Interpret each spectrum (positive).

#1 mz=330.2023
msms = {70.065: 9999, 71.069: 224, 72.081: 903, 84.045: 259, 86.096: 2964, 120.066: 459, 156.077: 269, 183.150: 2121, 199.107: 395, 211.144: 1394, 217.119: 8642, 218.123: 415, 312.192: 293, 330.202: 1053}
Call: Tentatively Ile-Pro-Thr, CCC(C)C(N)C(=O)N1CCCC1C(=O)NC(C(=O)O)C(C)O or a related isomer (C15H27N3O5, [M+H]+). Class: Carboxylic acids and derivatives. Observed at 1.0 min.
Annotated peaks: 330.202 C15H28N3O5+ (precursor); 217.119 C9H17N2O4+; 211.144 C11H19N2O2+; 183.150 C10H19N2O+; 120.066 C4H10NO3+; 86.096 C5H12N+; 72.081 C4H10N+; 70.065 C4H8N+
Candidates for C15H27N3O5 [M+H]+, with the chance of each: Ile-Pro-Thr, CCC(C)C(N)C(=O)N1CCCC1C(=O)NC(C(=O)O)C(C)O 0.61; Leu-Pro-Thr, CC(C)CC(N)C(=O)N1CCCC1C(=O)NC(C(=O)O)C(C)O 0.12; something else 0.27

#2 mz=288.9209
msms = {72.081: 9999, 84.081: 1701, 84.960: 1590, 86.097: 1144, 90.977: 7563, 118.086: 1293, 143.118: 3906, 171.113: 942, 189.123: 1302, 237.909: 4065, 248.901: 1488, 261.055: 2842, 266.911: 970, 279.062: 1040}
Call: Likely inorganic or metal-containing ion. This scan alone may not settle the call. Observed at 1.0 min.

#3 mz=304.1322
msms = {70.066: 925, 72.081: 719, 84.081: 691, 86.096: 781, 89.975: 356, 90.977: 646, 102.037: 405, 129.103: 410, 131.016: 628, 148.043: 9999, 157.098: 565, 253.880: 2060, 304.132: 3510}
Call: Best ion formula, uncertain: C12H22N3O4S+. Observed at 1.0 min.
Annotated peaks: 304.132 C12H22N3O4S+ (precursor); 157.098 C7H13N2O2+; 148.043 C5H10NO2S+; 131.016 C5H7O2S+; 129.103 C6H13N2O+; 102.037 C4H8NS+; 86.096 C5H12N+; 84.081 C5H10N+; 72.081 C4H10N+; 70.066 C4H8N+

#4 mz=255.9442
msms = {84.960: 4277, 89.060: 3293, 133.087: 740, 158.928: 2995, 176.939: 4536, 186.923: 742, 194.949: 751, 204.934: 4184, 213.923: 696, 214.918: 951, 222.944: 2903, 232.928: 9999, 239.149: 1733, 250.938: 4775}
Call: Likely inorganic or metal-containing ion. Observed at 1.1 min.

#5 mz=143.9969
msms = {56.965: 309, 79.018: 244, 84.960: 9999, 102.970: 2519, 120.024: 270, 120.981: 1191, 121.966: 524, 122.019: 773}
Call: Likely inorganic or metal-containing ion. Observed at 1.1 min.

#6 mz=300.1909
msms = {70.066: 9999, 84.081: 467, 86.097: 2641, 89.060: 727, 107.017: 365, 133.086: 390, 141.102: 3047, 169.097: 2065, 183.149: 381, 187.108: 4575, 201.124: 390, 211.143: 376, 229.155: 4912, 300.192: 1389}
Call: Tentatively Ala-Pro-Ile, CCC(C)C(NC(=O)C1CCCN1C(=O)C(C)N)C(=O)O or a related isomer (C14H25N3O4, [M+H]+). Observed at 1.1 min.
Annotated peaks: 300.192 C14H26N3O4+ (precursor); 229.155 C11H21N2O3+ (C3H5NO lost); 187.108 C8H15N2O3+; 169.097 C8H13N2O2+; 141.102 C7H13N2O+; 86.097 C5H12N+; 84.081 C5H10N+; 70.066 C4H8N+

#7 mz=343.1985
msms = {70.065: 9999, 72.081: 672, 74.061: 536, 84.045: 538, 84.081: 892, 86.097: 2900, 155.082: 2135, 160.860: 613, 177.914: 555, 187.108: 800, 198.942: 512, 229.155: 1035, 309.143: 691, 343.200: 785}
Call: C15H27N4O5+; most likely C15H26N4O5 as [M+H]+. No structure assigned. Observed at 1.2 min.
Annotated peaks: 343.200 C15H27N4O5+ (precursor); 229.155 C11H21N2O3+; 187.108 C8H15N2O3+; 155.082 C7H11N2O2+; 86.097 C5H12N+; 84.081 C5H10N+; 84.045 C4H6NO+; 74.061 C3H8NO+; 72.081 C4H10N+; 70.065 C4H8N+

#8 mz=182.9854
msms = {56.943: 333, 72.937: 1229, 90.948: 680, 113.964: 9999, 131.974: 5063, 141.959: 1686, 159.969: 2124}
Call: Likely inorganic or metal-containing ion. Observed at 1.2 min.

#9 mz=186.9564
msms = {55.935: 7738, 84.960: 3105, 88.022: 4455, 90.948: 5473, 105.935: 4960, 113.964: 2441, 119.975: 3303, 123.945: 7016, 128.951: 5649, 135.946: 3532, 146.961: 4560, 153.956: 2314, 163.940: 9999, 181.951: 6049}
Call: Likely inorganic or metal-containing ion. Observed at 1.2 min.

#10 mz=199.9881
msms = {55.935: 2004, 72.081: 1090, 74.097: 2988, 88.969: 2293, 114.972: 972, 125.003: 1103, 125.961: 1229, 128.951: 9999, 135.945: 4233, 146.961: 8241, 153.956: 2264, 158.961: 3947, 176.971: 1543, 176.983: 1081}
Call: Likely inorganic or metal-containing ion. Observed at 1.2 min.

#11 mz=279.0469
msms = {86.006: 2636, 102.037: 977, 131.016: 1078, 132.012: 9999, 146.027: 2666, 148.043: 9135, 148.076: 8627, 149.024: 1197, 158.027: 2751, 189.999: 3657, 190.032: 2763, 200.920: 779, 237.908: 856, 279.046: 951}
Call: C9H15N2O4S2+; most likely C9H14N2O4S2 as [M+H]+. No structure assigned. Observed at 1.2 min.
Annotated peaks: 279.046 C9H15N2O4S2+ (precursor); 189.999 C6H8NO2S2+ (C3H7NO2 lost); 158.027 C6H8NO2S+; 149.024 C8H5O3+; 148.076 C9H10NO+; 148.043 C5H10NO2S+; 146.027 C5H8NO2S+; 132.012 C4H6NO2S+; 131.016 C5H7O2S+; 102.037 C4H8NS+; 86.006 C3H4NS+
Candidates for C9H14N2O4S2 [M+H]+, with the chance of each: O=C(O)C1CSC(CC2NC(C(=O)O)CS2)N1 (in silico) 0.20; something else 0.80

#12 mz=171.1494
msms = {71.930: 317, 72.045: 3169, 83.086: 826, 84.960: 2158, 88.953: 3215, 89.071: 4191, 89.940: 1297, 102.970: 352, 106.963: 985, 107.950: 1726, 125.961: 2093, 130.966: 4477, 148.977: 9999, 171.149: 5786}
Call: Best ion formula, uncertain: C9H19N2O+. Much of the strong signal is not assigned to this ion. Observed at 1.2 min.

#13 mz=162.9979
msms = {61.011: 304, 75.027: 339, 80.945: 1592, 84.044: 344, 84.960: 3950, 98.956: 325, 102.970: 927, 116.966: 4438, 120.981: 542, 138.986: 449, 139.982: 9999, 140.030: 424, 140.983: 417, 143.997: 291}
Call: Likely inorganic or metal-containing ion. This scan alone may not settle the call. Observed at 1.2 min.

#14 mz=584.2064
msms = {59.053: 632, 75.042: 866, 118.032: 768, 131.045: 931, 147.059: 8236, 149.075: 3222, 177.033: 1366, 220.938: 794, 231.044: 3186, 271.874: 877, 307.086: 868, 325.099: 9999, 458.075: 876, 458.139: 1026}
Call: C21H38N5O10S2+; most likely C21H37N5O10S2 as [M+H]+. No structure assigned. Observed at 1.2 min.
Annotated peaks: 458.139 C14H28N5O8S2+; 149.075 C5H13N2OS+; 147.059 C5H11N2OS+; 131.045 C4H7N2O3+; 118.032 C4H8NOS+
Candidates for C21H37N5O10S2 [M+H]+, with the chance of each: CC(C)(CO)C(O)C(=O)NCCC(=O)NCCSSCC(NC(=O)CCC(N)C(=O)O)C(=O)NCC(=O)O (in silico) 0.20; something else 0.80

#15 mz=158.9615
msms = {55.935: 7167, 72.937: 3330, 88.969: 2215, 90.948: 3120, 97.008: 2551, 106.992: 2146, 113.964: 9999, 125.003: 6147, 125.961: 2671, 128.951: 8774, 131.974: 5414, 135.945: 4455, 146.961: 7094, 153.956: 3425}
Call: Likely inorganic or metal-containing ion. Observed at 1.2 min.
